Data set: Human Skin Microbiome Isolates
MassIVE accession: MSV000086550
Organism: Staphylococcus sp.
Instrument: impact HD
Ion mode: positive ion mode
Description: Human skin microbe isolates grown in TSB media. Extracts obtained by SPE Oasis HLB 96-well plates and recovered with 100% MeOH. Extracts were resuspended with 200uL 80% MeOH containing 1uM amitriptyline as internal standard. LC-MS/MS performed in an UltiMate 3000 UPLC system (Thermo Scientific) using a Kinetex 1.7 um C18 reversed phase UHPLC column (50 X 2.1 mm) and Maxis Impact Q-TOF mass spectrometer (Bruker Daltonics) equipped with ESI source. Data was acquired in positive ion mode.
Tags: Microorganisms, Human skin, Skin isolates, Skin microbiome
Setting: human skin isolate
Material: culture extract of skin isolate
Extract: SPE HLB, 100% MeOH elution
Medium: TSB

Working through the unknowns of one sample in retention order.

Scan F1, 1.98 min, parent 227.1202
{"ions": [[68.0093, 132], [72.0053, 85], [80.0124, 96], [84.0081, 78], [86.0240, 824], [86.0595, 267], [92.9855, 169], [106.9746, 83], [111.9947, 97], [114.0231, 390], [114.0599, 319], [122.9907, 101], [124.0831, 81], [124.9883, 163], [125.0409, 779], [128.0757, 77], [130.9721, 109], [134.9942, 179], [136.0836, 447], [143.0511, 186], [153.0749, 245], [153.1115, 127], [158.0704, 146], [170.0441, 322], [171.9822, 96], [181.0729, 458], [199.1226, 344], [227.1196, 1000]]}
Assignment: Formula: undetermined. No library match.

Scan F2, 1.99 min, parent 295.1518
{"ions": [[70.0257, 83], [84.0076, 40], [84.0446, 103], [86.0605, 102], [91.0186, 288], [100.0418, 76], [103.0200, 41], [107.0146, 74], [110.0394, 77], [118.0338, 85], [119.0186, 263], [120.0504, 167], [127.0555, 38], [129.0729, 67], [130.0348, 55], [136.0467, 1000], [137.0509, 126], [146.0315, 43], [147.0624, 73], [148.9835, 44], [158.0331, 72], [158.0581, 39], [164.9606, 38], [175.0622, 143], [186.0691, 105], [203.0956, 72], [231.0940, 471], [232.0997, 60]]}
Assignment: Small ions: 86.0605 C4H8NO+, 84.0446 C4H6NO+. Formula: undetermined. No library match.

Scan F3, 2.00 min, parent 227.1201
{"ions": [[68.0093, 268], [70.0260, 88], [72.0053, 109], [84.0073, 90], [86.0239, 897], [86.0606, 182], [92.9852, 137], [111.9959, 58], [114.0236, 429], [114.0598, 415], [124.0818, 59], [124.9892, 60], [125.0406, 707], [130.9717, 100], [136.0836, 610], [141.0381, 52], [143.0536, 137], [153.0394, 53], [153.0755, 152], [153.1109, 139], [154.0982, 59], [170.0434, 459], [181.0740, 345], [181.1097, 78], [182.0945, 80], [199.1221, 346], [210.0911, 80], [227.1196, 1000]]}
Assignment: Formula: undetermined. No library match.

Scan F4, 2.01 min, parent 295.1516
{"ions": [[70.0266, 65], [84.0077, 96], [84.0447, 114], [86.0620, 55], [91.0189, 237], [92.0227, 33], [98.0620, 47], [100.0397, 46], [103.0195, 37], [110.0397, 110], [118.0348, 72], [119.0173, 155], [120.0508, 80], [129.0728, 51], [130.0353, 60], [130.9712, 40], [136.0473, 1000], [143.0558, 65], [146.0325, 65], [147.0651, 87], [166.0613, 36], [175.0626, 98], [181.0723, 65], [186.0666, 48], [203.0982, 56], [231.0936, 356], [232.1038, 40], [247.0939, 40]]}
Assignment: Small ions: 147.0651 C6H11O4+, 84.0447 C4H6NO+, 84.0077 C3H2NO2+. Formula: undetermined. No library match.

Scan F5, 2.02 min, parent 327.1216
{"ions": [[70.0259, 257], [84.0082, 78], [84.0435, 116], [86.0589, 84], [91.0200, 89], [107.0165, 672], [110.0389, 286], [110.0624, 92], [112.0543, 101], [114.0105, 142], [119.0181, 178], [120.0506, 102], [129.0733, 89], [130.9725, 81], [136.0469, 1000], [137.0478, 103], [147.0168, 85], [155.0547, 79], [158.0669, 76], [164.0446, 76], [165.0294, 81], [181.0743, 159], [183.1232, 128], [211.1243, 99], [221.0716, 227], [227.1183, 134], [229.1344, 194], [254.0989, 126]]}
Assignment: Small ions: 84.0082 C3H2NO2+. Formula: undetermined. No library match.

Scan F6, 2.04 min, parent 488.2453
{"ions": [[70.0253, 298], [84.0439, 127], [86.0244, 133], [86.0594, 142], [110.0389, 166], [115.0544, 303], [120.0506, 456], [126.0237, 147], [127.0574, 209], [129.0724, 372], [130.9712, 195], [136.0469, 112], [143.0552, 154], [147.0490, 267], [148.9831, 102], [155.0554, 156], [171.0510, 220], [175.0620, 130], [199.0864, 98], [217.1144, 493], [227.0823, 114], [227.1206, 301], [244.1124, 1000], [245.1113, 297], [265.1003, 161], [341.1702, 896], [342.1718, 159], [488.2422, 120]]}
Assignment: Small ions: 115.0544 C9H7+, 84.0439 C4H6NO+. Formula: undetermined. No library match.

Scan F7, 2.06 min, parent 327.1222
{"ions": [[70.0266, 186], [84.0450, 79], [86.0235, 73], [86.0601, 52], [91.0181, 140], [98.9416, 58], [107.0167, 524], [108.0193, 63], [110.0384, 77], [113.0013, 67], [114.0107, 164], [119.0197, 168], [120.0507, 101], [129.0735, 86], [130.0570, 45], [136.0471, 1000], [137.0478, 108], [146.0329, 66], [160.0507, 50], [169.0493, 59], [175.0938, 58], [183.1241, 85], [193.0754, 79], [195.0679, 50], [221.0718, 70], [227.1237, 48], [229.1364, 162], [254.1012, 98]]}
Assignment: Small ions: 86.0601 C4H8NO+, 86.0235 C3H4NO2+. Formula: undetermined. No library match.

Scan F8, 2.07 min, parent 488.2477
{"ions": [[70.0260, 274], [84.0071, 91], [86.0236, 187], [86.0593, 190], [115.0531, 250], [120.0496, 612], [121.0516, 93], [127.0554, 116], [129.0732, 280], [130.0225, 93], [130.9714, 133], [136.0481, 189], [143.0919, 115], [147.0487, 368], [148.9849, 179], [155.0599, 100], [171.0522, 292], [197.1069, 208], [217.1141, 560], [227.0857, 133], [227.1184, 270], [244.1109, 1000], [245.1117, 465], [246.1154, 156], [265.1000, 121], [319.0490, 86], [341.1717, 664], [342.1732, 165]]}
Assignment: Small ions: 86.0236 C3H4NO2+. Formula: undetermined. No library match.
